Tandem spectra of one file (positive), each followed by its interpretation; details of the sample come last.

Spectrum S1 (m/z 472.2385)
{"mzs": [83.0596,84.0477,86.0950,102.0549,118.0863,130.0483,157.0945,180.1142,181.0977,183.1103,183.1380,191.0809,208.1088,209.0907,211.1136,227.0981,229.1177,230.1174,235.1065,247.1301,310.1372,338.1381,339.1418,357.1745,454.2290,455.2323,470.2546,472.2390], "intensities": [9,13,7,21,8,9,6,13,12,15,5,6,33,37,6,8,47,7,11,14,7,11,6,6,100,15,6,26], "ann": ["C4H7N2+","","C5H12N+","C4H8NO2+","C5H12NO2+","","","C11H16O2+•","C9H13N2O2+","C7H13N5O+•","C11H19O2+","C10H11N2O2+","","C10H13N2O3+","","C5H15N4O6+","C10H17N2O4+","C14H16NO2+","C12H15N2O3+","C13H17N3O2+•","","C18H18N4O3+•","","C15H25N4O6+ loss of C5H9NO2","C20H32N5O7+ loss of H2O","","","C20H34N5O8+ (precursor)"]}
ID: Ion formula probably C20H34N5O8+. A better scan would help confirm this. RT = 1.0 min

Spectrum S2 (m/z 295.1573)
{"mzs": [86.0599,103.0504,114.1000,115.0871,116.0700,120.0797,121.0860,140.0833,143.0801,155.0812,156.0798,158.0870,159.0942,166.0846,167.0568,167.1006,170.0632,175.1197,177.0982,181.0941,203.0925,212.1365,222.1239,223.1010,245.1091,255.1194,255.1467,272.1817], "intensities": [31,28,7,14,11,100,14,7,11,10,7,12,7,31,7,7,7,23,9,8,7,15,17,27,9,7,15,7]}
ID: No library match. No formula scored well. Fragments with one fitting formula: 115.0871 C5H11N2O+, 86.0599 C4H8NO+. RT = 1.2 min

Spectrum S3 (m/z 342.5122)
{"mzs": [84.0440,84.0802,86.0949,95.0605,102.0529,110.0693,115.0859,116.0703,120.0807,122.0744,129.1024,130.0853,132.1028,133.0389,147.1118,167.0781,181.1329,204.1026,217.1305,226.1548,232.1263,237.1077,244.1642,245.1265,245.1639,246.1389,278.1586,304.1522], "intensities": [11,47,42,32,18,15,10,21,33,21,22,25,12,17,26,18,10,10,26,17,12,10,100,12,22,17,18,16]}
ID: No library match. No formula scored well. Fragments with one fitting formula: 132.1028 C6H14NO2+, 129.1024 C6H13N2O+, 120.0807 C8H10N+, 116.0703 C5H10NO2+, 115.0859 C5H11N2O+, 95.0605 C5H7N2+, 86.0949 C5H12N+, 84.0802 C5H10N+, 84.0440 C4H6NO+. RT = 2.3 min

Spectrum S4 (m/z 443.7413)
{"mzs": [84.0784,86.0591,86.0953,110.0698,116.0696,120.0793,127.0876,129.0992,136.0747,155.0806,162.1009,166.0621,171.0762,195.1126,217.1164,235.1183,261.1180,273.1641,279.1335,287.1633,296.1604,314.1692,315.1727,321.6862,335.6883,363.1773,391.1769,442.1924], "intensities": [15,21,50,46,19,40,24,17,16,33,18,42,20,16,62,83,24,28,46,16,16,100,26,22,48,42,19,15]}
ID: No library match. No formula scored well. Fragments with one fitting formula: 116.0696 C5H10NO2+, 86.0953 C5H12N+, 86.0591 C4H8NO+. RT = 2.3 min

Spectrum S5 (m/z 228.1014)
{"mzs": [166.0614,167.0717,168.0788,181.0985,182.0956,183.0959,228.1005], "intensities": [9,67,48,7,100,14,85], "ann": ["","C12H9N+•","","","C13H12N+ loss of CH2O2","","C14H14NO2+ (precursor)"]}
ID: Ion formula probably C14H14NO2+. The call may need more than this one scan. RT = 2.3 min.
Ranked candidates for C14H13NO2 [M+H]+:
- 0.10 2-(3,4-dihydro-2H-carbazol-2-yl)acetic acid, O=C(O)CC1C=C2N=c3ccccc3=C2CC1
- 0.90 none of these

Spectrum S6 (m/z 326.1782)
{"mzs": [84.0789,86.0951,103.0527,116.0695,120.0797,121.0823,129.1013,136.0752,226.1533,253.1453,279.1340], "intensities": [10,4,8,18,100,8,27,12,12,4,10], "ann": ["","C5H12N+","C8H7+","C5H10NO2+","C8H10N+","","","C8H10NO+ loss of C12H14O2","","",""]}
ID: Likely the lipid FA 11:4 amide of phenylalanine (C20H23NO3, [M+H]+). RT = 2.4 min

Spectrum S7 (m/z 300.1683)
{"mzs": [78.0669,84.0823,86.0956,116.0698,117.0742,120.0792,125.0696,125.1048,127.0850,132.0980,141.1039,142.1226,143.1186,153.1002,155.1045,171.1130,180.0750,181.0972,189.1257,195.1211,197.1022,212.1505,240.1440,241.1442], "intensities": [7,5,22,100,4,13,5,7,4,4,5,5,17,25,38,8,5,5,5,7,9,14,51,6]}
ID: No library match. No formula scored well. Fragments with one fitting formula: 143.1186 C7H15N2O+, 116.0698 C5H10NO2+, 86.0956 C5H12N+. RT = 2.4 min

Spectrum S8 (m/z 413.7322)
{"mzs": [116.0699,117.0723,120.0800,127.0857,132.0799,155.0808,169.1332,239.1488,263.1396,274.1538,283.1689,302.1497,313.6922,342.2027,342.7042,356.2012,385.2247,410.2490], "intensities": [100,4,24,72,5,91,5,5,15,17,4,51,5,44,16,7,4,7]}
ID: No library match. No formula scored well. Fragments with one fitting formula: 132.0799 C9H10N+, 120.0800 C8H10N+, 116.0699 C5H10NO2+. RT = 2.5 min

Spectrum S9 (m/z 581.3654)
{"mzs": [86.0944,116.0694,120.0802,127.0853,155.0803,169.1330,170.1365,197.1276,215.1384,216.1426,229.1536,254.1468,272.1599,310.2121,311.2188,339.2386,367.2329,368.2353,385.2437,386.2479,563.3486,581.3648], "intensities": [3,2,2,6,8,36,3,18,23,3,2,2,11,9,2,2,10,2,12,2,2,100], "ann": ["","C5H10NO2+","C8H10N+","C6H11N2O+","C7H11N2O2+","C9H17N2O+","","C10H17N2O2+","C10H19N2O3+","","C11H21N2O3+","","C12H22N3O4+","C16H28N3O3+","","","C18H31N4O4+","","C18H33N4O5+ loss of C10H16N2O2","","","C28H49N6O7+ (precursor)"]}
ID: Tentatively CC(C)CC(NC(=O)C(NC(=O)C1CCCN1)C(C)C)C(=O)NCC(=O)N1CCCC1C(=O)NC(C(=O)O)C(C)C or a related isomer (C28H48N6O7, [M+H]+). Class: Polypeptides. RT = 2.6 min.
Ranked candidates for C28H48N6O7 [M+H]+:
- 0.20 CC(C)CC(NC(=O)C(NC(=O)C1CCCN1)C(C)C)C(=O)NCC(=O)N1CCCC1C(=O)NC(C(=O)O)C(C)C
- 0.80 none of these

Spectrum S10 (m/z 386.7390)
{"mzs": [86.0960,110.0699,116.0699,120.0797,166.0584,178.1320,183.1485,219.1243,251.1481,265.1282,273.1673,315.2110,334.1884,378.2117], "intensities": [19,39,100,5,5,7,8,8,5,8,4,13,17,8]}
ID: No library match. No formula scored well. Fragments with one fitting formula: 116.0699 C5H10NO2+, 86.0960 C5H12N+. RT = 2.6 min

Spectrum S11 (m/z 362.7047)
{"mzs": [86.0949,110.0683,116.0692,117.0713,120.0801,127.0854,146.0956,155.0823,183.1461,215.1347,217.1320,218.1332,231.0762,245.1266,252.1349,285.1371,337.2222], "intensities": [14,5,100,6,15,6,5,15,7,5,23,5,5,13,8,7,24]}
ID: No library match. No formula scored well. Fragments with one fitting formula: 146.0956 C10H12N+, 120.0801 C8H10N+, 116.0692 C5H10NO2+, 86.0949 C5H12N+. RT = 2.7 min

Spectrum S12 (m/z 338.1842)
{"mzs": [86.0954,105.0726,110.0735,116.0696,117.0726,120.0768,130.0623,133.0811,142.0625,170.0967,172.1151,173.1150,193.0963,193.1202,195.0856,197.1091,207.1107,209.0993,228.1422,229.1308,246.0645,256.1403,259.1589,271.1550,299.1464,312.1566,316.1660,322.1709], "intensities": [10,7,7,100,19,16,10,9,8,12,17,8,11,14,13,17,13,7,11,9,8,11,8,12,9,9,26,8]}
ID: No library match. No formula scored well. Fragments with one fitting formula: 170.0967 C12H12N+, 116.0696 C5H10NO2+, 86.0954 C5H12N+. RT = 2.8 min

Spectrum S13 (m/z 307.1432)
{"mzs": [86.0967,120.0799,130.0631,132.0797,136.0998,156.0833,173.0833,183.1471,188.0692,199.0693,202.0842,206.0849,213.1049,218.0946,219.1143,230.0969,231.1170,233.1124,234.1323,235.1358,242.0932,243.1049,244.1130,245.1106,245.2114,283.1141,290.1142,307.1433], "intensities": [13,10,28,11,10,12,16,17,13,9,12,11,12,27,10,38,18,11,18,10,12,10,100,16,9,9,76,21], "ann": ["C5H12N+","C8H10N+ loss of C11H9NO2","","C9H10N+ loss of C10H9NO2","C8H12N2+•","","C11H11NO+•","","C11H10NO2+ loss of C8H9N","","C12H12NO2+ loss of C7H7N","","","C16H12N+ loss of C3H7NO2","","C17H12N+ loss of C2H7NO2","C18H15+ loss of CH4N2O2","","","","","","C18H14N+ loss of CH5NO2","","","","","C19H19N2O2+ (precursor)"]}
ID: Ion formula probably C19H19N2O2+. RT = 2.8 min

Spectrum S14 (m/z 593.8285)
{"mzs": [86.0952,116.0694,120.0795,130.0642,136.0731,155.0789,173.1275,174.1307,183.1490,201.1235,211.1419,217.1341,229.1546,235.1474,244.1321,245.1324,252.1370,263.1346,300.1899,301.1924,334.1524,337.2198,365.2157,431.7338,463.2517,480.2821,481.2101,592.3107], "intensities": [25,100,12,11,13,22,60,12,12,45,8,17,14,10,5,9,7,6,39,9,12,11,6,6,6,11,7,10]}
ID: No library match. No formula scored well. Fragments with one fitting formula: 116.0694 C5H10NO2+, 86.0952 C5H12N+. RT = 2.9 min

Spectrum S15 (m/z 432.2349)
{"mzs": [76.9673,91.0512,93.0380,107.0853,115.0692,119.0841,120.0854,129.0544,135.0792,147.0594,153.9547,185.0134,215.1044,220.0855,225.9620,226.9532,233.0831,236.9236,246.0831,281.1386,282.1330,291.0867,310.0459,337.8048,363.0269,363.1129,415.2075,416.2007], "intensities": [8,12,9,38,11,100,13,10,61,18,7,8,7,7,12,8,15,12,9,22,11,11,12,8,7,12,29,9], "ann": ["","","","C8H11+","","C9H11+","","C6H9O3+","C9H11O+","","","","C14H15O2+","","","","C16H11NO+•","","","C15H21O5+ loss of C9H13NO","C14H20NO5+ loss of C10H14O","C15H15O6+ loss of C9H19N","","","","","C24H31O6+ loss of NH3",""]}
ID: Composition C24H34NO6+; not identified further. A better scan would help confirm this. RT = 4.0 min

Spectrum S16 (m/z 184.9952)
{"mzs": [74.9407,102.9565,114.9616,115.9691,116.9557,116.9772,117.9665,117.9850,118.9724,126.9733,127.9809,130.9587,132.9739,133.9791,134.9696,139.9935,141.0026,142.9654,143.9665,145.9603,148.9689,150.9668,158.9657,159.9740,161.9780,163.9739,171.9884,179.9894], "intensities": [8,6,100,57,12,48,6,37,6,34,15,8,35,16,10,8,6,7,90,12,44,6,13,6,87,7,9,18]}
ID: Reads as inorganic or metal-containing ion. RT = 10.0 min

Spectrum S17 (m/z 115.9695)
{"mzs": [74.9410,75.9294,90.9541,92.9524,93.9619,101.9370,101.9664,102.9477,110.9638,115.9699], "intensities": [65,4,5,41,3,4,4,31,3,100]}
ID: Reads as inorganic or metal-containing ion. RT = 10.0 min

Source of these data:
Study organism: Homo sapiens
Mass spectrometer: maXis
Extract: SPE, 100% methanol elution
Material: culture supernatant
Strain: Actinomyces graevenitzii C83
Setting: anaerobic
Medium: brain heart infusion broth
Method: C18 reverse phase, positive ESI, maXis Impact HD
Study: HMP cultures full set
